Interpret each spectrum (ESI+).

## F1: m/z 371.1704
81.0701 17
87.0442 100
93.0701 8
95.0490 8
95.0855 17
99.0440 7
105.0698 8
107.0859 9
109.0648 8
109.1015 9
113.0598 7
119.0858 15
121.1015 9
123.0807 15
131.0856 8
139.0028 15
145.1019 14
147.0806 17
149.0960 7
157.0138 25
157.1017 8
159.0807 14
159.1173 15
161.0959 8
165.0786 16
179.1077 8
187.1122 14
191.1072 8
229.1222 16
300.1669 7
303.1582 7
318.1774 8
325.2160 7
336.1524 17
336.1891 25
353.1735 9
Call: Fragments with one fitting formula: 159.1173 C12H15+, 157.1017 C12H13+, 157.0138 C6H5O5+, 149.0960 C10H13O+, 145.1019 C11H13+, 131.0856 C10H11+, 123.0807 C8H11O+, 121.1015 C9H13+, 119.0858 C9H11+, 113.0598 C6H9O2+, 109.1015 C8H13+, 109.0648 C7H9O+, 107.0859 C8H11+, 105.0698 C8H9+, 99.0440 C5H7O2+, 95.0855 C7H11+, 95.0490 C6H7O+, 93.0701 C7H9+, 87.0442 C4H7O2+, 81.0701 C6H9+. tR 431 s.

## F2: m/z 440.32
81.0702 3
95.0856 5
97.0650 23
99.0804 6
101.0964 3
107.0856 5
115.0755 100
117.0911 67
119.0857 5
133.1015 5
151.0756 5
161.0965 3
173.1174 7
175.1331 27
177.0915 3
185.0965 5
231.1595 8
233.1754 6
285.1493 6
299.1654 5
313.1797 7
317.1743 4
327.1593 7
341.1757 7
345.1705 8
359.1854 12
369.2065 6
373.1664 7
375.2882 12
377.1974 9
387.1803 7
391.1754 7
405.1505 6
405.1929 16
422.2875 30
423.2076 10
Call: Fragments with one fitting formula: 173.1174 C9H17O3+, 151.0756 C9H11O2+, 133.1015 C10H13+, 117.0911 C6H13O2+, 115.0755 C6H11O2+, 107.0856 C8H11+, 99.0804 C6H11O+, 97.0650 C6H9O+. tR 436 s.

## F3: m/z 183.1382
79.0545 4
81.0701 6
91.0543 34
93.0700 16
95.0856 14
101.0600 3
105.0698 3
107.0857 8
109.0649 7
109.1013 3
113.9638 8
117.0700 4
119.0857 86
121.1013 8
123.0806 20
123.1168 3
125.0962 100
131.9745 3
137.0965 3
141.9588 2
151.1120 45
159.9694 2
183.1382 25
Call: Fragments with one fitting formula: 151.1120 C10H15O+, 125.0962 C8H13O+, 123.0806 C8H11O+, 121.1013 C9H13+, 109.0649 C7H9O+, 107.0857 C8H11+, 95.0856 C7H11+, 93.0700 C7H9+, 81.0701 C6H9+. tR 448 s.

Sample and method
Source given for the study: environmental samples
Mass spectrometer: Q Exactive
Material: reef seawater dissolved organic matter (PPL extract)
Extract: solid-phase extraction (PPL)
Setting: coral reef, Moorea
Dataset: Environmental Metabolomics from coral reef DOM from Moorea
